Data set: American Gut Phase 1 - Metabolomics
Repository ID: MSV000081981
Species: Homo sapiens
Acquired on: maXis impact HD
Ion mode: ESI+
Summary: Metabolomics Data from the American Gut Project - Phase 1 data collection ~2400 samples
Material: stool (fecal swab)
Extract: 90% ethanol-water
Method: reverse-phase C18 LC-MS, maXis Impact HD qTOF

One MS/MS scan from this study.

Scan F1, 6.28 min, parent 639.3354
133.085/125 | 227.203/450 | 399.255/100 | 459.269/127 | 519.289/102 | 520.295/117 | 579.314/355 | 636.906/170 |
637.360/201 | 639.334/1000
Precursor loses C2H4O2 to 579.314, C6H12O6 to 459.269. Tentative composition C31H52NaO12+. This scan alone may not settle the call.
